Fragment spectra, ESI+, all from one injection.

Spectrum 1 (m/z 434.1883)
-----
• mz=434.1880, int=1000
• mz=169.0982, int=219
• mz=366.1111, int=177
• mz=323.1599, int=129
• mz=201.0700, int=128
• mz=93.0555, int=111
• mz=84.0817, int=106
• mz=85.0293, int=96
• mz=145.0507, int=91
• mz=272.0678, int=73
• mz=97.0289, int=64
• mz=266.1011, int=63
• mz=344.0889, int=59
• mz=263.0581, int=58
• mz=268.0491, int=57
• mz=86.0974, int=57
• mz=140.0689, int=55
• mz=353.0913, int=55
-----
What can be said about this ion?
By mass alone: 97.0289 C5H5O2+, 93.0555 C3H9O3+, 86.0974 C5H12N+, 85.0293 C4H5O2+, 84.0817 C5H10N+. Retention time: 0.4 min.

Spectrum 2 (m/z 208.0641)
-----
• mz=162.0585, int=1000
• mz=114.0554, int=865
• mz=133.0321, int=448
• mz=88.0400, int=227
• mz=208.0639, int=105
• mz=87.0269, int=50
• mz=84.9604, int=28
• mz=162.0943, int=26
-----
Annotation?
Likely 2-(carboxymethylamino)-4-methylsulfanylbutanoic acid, CSCCC(NCC(=O)O)C(=O)O (C7H13NO4S, [M+H]+). Confidence 0.74. Retention time: 0.4 min.
Fragment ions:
- 87.0269: C4H7S+
- 88.0400: C3H6NO2+
- 114.0554: C5H8NO2+ (loss of C2H6O2S)
- 133.0321: C5H9O2S+ (loss of C2H5NO2)
- 162.0585: C6H12NO2S+ (loss of CH2O2)
- 208.0639: precursor
Structure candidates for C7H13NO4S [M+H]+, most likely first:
- 0.74 2-(carboxymethylamino)-4-methylsulfanylbutanoic acid, CSCCC(NCC(=O)O)C(=O)O
- 0.26 other

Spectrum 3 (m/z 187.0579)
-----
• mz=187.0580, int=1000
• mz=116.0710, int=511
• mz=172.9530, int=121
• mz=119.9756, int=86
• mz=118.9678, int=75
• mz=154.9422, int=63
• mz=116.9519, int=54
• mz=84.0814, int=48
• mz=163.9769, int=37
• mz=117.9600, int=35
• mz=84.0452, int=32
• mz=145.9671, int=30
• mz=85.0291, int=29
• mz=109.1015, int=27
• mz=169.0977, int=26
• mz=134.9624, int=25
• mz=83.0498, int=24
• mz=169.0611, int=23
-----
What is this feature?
Tentative composition C6H12NaO5+. Retention time: 0.5 min.

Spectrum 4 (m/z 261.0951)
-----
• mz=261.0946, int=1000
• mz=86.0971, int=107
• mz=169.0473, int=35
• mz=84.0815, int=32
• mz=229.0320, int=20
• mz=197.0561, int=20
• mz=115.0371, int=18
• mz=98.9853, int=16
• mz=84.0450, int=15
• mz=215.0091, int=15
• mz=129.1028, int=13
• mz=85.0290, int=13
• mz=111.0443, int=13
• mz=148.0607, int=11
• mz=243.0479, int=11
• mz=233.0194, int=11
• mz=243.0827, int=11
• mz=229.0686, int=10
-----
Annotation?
Neutral losses: C6H10O4 to 115.0371. By mass alone: 129.1028 C6H13N2O+, 111.0443 C6H7O2+, 86.0971 C5H12N+, 85.0290 C4H5O2+, 84.0815 C5H10N+, 84.0450 C4H6NO+. Retention time: 0.5 min.

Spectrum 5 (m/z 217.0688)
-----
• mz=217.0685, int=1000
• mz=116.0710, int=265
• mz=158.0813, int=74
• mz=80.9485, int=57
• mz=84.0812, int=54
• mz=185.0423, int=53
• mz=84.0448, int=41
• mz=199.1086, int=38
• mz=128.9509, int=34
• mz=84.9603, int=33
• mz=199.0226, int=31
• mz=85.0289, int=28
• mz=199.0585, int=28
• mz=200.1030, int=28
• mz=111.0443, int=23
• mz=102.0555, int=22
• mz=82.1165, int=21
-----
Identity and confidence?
Neutral losses: H2O to 199.0585, CH4O to 185.0423. By mass alone: 84.0448 C4H6NO+. Retention time: 0.5 min.

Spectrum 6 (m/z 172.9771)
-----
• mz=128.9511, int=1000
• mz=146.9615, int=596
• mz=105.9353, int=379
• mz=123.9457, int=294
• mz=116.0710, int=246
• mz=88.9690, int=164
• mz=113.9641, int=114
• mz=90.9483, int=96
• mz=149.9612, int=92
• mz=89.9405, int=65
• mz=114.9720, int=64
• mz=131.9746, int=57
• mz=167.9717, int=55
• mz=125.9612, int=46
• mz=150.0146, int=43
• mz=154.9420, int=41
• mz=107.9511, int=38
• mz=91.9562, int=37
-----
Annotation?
Reads as inorganic or metal-containing ion. Confidence 0.80. Retention time: 0.5 min.

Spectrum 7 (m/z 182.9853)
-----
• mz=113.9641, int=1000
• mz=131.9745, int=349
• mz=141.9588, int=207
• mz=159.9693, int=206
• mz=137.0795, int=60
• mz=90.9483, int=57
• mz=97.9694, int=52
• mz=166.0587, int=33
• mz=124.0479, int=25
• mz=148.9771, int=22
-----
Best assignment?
Reads as inorganic or metal-containing ion. Confidence 0.80. Retention time: 0.5 min.

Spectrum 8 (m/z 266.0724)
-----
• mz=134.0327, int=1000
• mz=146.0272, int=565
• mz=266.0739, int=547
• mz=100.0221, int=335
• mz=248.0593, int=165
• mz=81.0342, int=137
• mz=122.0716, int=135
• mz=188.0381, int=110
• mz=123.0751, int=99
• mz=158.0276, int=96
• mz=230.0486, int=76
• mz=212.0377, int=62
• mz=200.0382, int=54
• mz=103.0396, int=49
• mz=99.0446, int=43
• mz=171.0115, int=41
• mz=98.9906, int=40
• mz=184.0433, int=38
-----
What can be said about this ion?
By mass alone: 122.0716 C6H8N3+. Retention time: 0.5 min.

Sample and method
Organism or sample type: Mus musculus
Instrument: Q Exactive
Sample metadata: material: feces; treatment: normal chow diet (control); extract: methanol-water (4:1); method: C18 reverse phase, positive ESI, Q Exactive; time: day 75; health: healthy
Study: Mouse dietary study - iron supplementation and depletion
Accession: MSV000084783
